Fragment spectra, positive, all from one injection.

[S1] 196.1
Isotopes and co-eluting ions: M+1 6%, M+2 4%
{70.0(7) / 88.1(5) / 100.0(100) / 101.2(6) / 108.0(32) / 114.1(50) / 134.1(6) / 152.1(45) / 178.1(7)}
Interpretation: Tentative composition C6H14NO4S+. The call may need more than this one scan. RT = 406 s Collision energy 35.

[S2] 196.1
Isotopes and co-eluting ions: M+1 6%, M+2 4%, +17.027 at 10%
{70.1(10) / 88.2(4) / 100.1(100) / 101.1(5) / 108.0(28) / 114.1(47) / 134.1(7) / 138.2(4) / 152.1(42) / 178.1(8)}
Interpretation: Tentative composition C6H14NO4S+. The call may need more than this one scan. RT = 408 s Collision energy 35.

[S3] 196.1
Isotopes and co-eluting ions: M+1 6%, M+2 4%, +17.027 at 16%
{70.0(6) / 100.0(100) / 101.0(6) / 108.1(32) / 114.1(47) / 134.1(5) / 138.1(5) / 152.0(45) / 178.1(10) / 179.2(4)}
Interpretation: Tentative composition C6H14NO4S+. The call may need more than this one scan. RT = 411 s Collision energy 35.

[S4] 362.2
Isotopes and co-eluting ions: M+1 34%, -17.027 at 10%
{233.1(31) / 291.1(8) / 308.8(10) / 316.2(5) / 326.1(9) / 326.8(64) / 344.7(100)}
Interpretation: Tentative composition C14H24N3O8+. The call may need more than this one scan. RT = 451 s Collision energy 35.

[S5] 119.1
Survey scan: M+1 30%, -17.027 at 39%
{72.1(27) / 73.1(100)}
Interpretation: Composition C5H12NO2+; not identified further. The selected precursor is its M+1 isotope peak. RT = 507 s Collision energy 35.

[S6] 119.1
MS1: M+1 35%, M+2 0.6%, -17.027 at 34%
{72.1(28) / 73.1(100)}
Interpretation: Composition C5H12NO2+; not identified further. The selected precursor is its M+1 isotope peak. RT = 509 s Collision energy 35.

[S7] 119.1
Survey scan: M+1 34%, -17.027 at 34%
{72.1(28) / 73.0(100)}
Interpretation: Composition C5H12NO2+; not identified further. The selected precursor is its M+1 isotope peak. RT = 511 s Collision energy 35.

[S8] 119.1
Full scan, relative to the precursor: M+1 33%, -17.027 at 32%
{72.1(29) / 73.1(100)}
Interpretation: Composition C5H12NO2+; not identified further. The selected precursor is its M+1 isotope peak. RT = 514 s Collision energy 35.

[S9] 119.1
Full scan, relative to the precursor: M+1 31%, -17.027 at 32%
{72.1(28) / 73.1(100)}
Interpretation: Composition C5H12NO2+; not identified further. The selected precursor is its M+1 isotope peak. RT = 516 s Collision energy 35.

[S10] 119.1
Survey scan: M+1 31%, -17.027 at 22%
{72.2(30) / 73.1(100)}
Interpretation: Composition C5H12NO2+; not identified further. The selected precursor is its M+1 isotope peak. RT = 518 s Collision energy 35.

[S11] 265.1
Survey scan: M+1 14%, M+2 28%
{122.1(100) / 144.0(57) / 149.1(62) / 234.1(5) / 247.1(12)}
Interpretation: [M]+ of C12H17N4OS; best candidate, uncertain: Thiamine, Cc1ncc(C[n+]2csc(CCO)c2C)c(N)n1. The call may need more than this one scan. (p = 0.51). RT = 521 s Collision energy 35.
Chance of each structure for C12H17N4OS [M]+: Thiamine, Cc1ncc(C[n+]2csc(CCO)c2C)c(N)n1, p=0.51; other, p=0.49

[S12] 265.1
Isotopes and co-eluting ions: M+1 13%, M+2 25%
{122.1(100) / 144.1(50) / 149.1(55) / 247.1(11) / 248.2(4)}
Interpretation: [M]+ of C12H17N4OS; best candidate, uncertain: Thiamine, Cc1ncc(C[n+]2csc(CCO)c2C)c(N)n1. The call may need more than this one scan. (p = 0.51). RT = 523 s Collision energy 35.
Chance of each structure for C12H17N4OS [M]+: Thiamine, Cc1ncc(C[n+]2csc(CCO)c2C)c(N)n1, p=0.51; other, p=0.49

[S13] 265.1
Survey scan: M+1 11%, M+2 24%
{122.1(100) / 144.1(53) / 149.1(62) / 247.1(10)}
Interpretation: [M]+ of C12H17N4OS; best candidate, uncertain: Thiamine, Cc1ncc(C[n+]2csc(CCO)c2C)c(N)n1. The call may need more than this one scan. (p = 0.50). RT = 525 s Collision energy 35.
Chance of each structure for C12H17N4OS [M]+: Thiamine, Cc1ncc(C[n+]2csc(CCO)c2C)c(N)n1, p=0.50; other, p=0.50

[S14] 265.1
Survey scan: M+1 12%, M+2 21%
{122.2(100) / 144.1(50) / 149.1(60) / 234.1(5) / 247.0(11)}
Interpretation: Tentative composition C12H17N4OS+. The call may need more than this one scan. RT = 529 s Collision energy 35.

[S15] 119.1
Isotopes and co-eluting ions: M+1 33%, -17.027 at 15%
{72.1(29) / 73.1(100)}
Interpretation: Tentative composition C5H12NO2+. The selected precursor is its M+1 isotope peak. (p = 0.87). RT = 530 s Collision energy 35.

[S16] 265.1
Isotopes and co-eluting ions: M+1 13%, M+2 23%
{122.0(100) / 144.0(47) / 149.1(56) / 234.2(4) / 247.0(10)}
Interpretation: Tentative composition C12H17N4OS+. The call may need more than this one scan. RT = 531 s Collision energy 35.

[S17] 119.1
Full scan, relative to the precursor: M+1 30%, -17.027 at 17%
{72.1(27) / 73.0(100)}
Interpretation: Tentative composition C5H12NO2+. The selected precursor is its M+1 isotope peak. RT = 532 s Collision energy 35.

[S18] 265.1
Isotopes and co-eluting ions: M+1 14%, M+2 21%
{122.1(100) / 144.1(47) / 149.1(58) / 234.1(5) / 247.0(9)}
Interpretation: Tentative composition C12H17N4OS+. The call may need more than this one scan. RT = 533 s Collision energy 35.

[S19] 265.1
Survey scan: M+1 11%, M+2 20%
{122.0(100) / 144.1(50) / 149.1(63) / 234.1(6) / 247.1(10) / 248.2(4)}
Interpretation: Tentative composition C12H17N4OS+. The call may need more than this one scan. RT = 535 s Collision energy 35.

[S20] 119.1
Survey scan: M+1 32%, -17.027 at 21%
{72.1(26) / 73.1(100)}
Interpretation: Tentative composition C5H12NO2+. The selected precursor is its M+1 isotope peak. (p = 0.88). RT = 537 s Collision energy 35.

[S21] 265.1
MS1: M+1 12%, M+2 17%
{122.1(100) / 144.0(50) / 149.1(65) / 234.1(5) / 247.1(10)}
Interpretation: Tentative composition C12H17N4OS+. The call may need more than this one scan. RT = 538 s Collision energy 35.

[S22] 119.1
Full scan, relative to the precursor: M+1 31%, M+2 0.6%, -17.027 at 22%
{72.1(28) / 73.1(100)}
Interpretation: Tentative composition C5H12NO2+. The selected precursor is its M+1 isotope peak. RT = 539 s Collision energy 35.

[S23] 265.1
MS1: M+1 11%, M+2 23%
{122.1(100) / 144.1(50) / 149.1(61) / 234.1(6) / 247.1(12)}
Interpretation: Tentative composition C12H17N4OS+. The call may need more than this one scan. RT = 540 s Collision energy 35.

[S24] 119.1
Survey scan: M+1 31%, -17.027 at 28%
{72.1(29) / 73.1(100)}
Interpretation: Tentative composition C5H12NO2+. The selected precursor is its M+1 isotope peak. (p = 0.88). RT = 542 s Collision energy 35.

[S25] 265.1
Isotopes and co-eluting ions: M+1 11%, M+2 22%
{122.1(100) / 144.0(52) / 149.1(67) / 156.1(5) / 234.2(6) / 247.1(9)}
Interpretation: [M]+ of C12H17N4OS; best candidate, uncertain: Thiamine, Cc1ncc(C[n+]2csc(CCO)c2C)c(N)n1. The call may need more than this one scan. (p = 0.52). RT = 542 s Collision energy 35.
Chance of each structure for C12H17N4OS [M]+: Thiamine, Cc1ncc(C[n+]2csc(CCO)c2C)c(N)n1, p=0.52; other, p=0.48

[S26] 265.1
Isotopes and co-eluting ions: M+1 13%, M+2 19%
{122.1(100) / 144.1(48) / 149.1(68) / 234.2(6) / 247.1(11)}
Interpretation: Tentative composition C12H17N4OS+. The call may need more than this one scan. RT = 544 s Collision energy 35.

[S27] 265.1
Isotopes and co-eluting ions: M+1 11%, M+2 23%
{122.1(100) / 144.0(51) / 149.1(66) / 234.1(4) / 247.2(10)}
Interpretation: Tentative composition C12H17N4OS+. The call may need more than this one scan. RT = 546 s Collision energy 35.

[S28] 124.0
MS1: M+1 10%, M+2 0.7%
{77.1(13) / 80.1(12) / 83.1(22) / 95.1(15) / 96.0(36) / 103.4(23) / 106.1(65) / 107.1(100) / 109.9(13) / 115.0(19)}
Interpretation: Tentative composition C6H6NO2+. The call may need more than this one scan. RT = 549 s Collision energy 35.

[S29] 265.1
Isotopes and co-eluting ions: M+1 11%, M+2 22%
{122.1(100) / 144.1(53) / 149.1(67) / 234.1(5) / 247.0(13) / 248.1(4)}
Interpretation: Tentative composition C12H17N4OS+. The call may need more than this one scan. (p = 0.71). RT = 549 s Collision energy 35.

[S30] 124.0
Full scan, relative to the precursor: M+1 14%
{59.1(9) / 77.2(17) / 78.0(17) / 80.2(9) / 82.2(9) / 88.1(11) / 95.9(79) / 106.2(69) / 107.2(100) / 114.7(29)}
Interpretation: Tentative composition C6H6NO2+. The call may need more than this one scan. RT = 550 s Collision energy 35.

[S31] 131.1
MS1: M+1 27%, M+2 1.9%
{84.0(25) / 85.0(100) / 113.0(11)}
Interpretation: Tentative composition C5H8NO3+. The selected precursor is its M+1 isotope peak. RT = 551 s Collision energy 35.

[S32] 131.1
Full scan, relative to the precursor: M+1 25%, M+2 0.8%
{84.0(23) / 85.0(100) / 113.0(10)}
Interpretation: Tentative composition C5H8NO3+. The selected precursor is its M+1 isotope peak. RT = 552 s Collision energy 35.

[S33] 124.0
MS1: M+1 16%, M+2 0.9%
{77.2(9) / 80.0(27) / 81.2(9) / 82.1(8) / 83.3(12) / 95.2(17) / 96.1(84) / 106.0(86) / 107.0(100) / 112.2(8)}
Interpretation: Tentative composition C6H6NO2+. The call may need more than this one scan. RT = 555 s Collision energy 35.

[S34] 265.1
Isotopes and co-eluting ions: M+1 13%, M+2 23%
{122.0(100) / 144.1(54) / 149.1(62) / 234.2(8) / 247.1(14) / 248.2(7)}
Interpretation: Tentative composition C12H17N4OS+. The call may need more than this one scan. (p = 0.74). RT = 558 s Collision energy 35.

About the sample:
Listed for the study as a whole: Physcomitrium patens, blank sample
Acquired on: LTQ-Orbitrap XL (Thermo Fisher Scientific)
This injection: organism: Physcomitrium patens; tissue: gametophore; strain: Gransden
Data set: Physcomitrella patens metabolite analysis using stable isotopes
